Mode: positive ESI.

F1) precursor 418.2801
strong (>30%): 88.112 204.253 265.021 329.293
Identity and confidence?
Best ion formula, uncertain: C21H40NO7+. A better scan would help confirm this. (p = 0.88) The spectrum may be mixed. Observed at 8.6 min. Energy setting: 30.
Peak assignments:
m/z 88.112 C5H14N+

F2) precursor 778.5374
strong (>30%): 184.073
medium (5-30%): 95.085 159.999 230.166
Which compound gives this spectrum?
C44H77NO8P+; most likely C44H76NO8P as [M+H]+. No structure assigned. Likely class: Glycerophospholipids. (p = 0.90). Observed at 8.5 min. Energy setting: 30.
Peak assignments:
m/z 95.085 C7H11+
m/z 184.073 C5H15NO4P+

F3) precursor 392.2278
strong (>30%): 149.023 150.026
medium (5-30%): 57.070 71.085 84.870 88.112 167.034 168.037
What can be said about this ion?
Best ion formula, uncertain: C18H34NO8+. This ion alone may not settle the call. (p = 0.65) The spectrum may be mixed. Observed at 8.6 min. Energy setting: 30.
Peak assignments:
m/z 57.070 C4H9+
m/z 71.085 C5H11+
m/z 88.112 C5H14N+
m/z 149.023 C8H5O3+
m/z 167.034 C8H7O4+

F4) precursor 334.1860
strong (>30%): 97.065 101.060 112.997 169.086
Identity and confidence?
Best ion formula, uncertain: C15H28NO7+. A better scan would help confirm this. (p = 0.85). Observed at 8.5 min. Energy setting: 30.
Peak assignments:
m/z 97.065 C6H9O+
m/z 101.060 C5H9O2+
m/z 169.086 C9H13O3+ (C6H15NO4 lost)

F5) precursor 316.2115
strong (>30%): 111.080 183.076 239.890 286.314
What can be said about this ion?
Ion formula C16H30NO5+; adduct and structure open. A better scan would help confirm this. Much of the strong signal is not assigned to this ion. The spectrum may be mixed. Observed at 8.6 min. Energy setting: 30.

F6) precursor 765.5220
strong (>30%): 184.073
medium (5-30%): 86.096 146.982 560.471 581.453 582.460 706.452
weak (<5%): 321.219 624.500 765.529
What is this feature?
Best ion formula, uncertain: C41H76NNaO8P+. Likely class: Glycerophospholipids. What was isolated is the M+1 isotope of that ion. (p = 0.89). Observed at 8.5 min. Energy setting: 30.

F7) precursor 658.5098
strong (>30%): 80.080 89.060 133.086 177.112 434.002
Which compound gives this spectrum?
C33H72NO11+; most likely C33H68O11 as [M+NH4]+. No structure assigned. (p = 0.72). Observed at 8.5 min. Energy setting: 30.
Possible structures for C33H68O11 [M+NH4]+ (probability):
C13-Alcohol-10-ethoxylate, CCCCCCCCCCCCCOCCOCCOCCOCCOCCOCCOCCOCCOCCOCCO, p=0.18
other, p=0.82
Peak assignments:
m/z 89.060 C4H9O2+
m/z 133.086 C6H13O3+
m/z 177.112 C8H17O4+

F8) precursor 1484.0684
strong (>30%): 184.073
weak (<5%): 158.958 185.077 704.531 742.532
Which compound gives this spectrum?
Best ion formula, uncertain: C82H153N2O16P2+. Observed at 8.5 min. Energy setting: 30.
Peak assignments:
m/z 184.073 C5H15NO4P+

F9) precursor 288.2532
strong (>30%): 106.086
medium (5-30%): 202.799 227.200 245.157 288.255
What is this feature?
[M+H]+ of C16H33NO3; a weak lead is Lauryl diethanolamide, CCCCCCCCCCCC(=O)N(CCO)CCO or something close to it. Likely class: Fatty Acyls. (p = 0.64). Observed at 8.5 min. Energy setting: 30.
Possible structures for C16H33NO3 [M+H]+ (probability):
Lauryl diethanolamide, CCCCCCCCCCCC(=O)N(CCO)CCO, p=0.32
other, p=0.68
Peak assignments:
m/z 106.086 C4H12NO2+ (C12H22O lost)
m/z 227.200 C14H27O2+ (C2H7NO lost)
m/z 288.255 precursor

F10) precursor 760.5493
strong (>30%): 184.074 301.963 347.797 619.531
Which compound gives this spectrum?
Best ion formula, uncertain: C41H79NO9P+. Likely class: Glycerophospholipids. (p = 0.72). Observed at 8.5 min. Energy setting: 30.
Peak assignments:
m/z 184.074 C5H15NO4P+

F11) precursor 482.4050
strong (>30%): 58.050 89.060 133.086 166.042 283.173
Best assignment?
C25H56NO7+; most likely C25H52O7 as [M+NH4]+. No structure assigned. Likely class: Organooxygen compounds. A better scan would help confirm this. (p = 0.84). Observed at 8.6 min. Energy setting: 30.
Possible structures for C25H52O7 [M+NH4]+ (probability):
CCCCCCCCCCCCCOCCOCCOCCOCCOCCOCCO, p=0.22
CCCCCCCCCCCC(C)OCCOCCOCCOCCOCCOCCO (in silico), p=0.06
other, p=0.72

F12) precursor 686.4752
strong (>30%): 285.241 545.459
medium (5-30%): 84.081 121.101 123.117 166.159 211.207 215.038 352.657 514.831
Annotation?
Ion formula C37H69NO8P+; adduct and structure open. A better scan would help confirm this. Observed at 8.5 min. Energy setting: 30.

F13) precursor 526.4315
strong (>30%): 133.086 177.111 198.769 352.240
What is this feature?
Best ion formula, uncertain: C27H60NO8+. A better scan would help confirm this. (p = 0.83). Observed at 8.5 min. Energy setting: 30.

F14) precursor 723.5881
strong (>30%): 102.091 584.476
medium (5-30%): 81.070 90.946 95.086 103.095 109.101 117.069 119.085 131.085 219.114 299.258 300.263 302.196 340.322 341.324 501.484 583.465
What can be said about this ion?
C42H79N2O7+; most likely C42H78N2O7 as [M+H]+. No structure assigned. A better scan would help confirm this. (p = 0.71). Observed at 8.6 min. Energy setting: 30.
Possible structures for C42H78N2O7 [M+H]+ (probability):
CCCCCCCCCCCCCCCC(=O)OCCN1C(C)(C)CC(OC(=O)CCC(=O)OC2CC(C)(C)N(CCO)C(C)(C)C2)CC1(C)C (in silico), p=0.12
other, p=0.88
Peak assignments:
m/z 81.070 C6H9+
m/z 95.086 C7H11+
m/z 102.091 C5H12NO+
m/z 109.101 C8H13+
m/z 117.069 C9H9+
m/z 119.085 C9H11+
m/z 131.085 C10H11+
m/z 299.258 C18H35O3+
m/z 302.196 C15H28NO5+

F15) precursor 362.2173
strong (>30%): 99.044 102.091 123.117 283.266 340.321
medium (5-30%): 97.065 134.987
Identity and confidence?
Best ion formula, uncertain: C17H32NO7+. (p = 0.81). Observed at 8.5 min. Energy setting: 30.
Peak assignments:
m/z 97.065 C6H9O+
m/z 99.044 C5H7O2+
m/z 102.091 C5H12NO+
m/z 123.117 C9H15+

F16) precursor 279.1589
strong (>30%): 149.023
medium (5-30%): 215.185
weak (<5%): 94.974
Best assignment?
Best ion formula, uncertain: C16H23O4+. Likely class: Benzene and substituted derivatives. (p = 0.89). Observed at 8.6 min. Energy setting: 30.
Possible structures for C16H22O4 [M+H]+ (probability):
Dibutyl phthalate, CCCCOC(=O)c1ccccc1C(=O)OCCCC, p=0.26
Diisobutyl phthalate, CC(C)COC(=O)c1ccccc1C(=O)OCC(C)C, p=0.05
Octyl hydrogen phthalate, CCCCCCCCOC(=O)c1ccccc1C(=O)O, p=0.04
other, p=0.65
Peak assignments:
m/z 149.023 C8H5O3+ (C8H18O lost)

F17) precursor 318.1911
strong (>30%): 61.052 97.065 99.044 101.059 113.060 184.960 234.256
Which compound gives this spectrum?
Best ion formula, uncertain: C15H28NO6+. (p = 0.72). Observed at 8.6 min. Energy setting: 30.
Peak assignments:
m/z 97.065 C6H9O+
m/z 99.044 C5H7O2+
m/z 101.059 C5H9O2+
m/z 113.060 C6H9O2+

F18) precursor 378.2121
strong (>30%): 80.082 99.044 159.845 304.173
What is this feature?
Best ion formula, uncertain: C17H32NO8+. A better scan would help confirm this. Observed at 8.6 min. Energy setting: 30.

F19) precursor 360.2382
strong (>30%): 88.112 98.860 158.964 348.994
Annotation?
Best ion formula, uncertain: C18H34NO6+. A better scan would help confirm this. Much of the strong signal is not assigned to this ion. The spectrum may be mixed. Observed at 8.5 min. Energy setting: 30.

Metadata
Mass spectrometer: Thermo Orbitrap ID-X Tribrid
Study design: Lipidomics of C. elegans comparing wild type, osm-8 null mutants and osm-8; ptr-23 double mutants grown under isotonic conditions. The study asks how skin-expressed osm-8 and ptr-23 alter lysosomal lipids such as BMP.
Method: positive mode lipidomics, C18
Run type: pooled QC
Sample: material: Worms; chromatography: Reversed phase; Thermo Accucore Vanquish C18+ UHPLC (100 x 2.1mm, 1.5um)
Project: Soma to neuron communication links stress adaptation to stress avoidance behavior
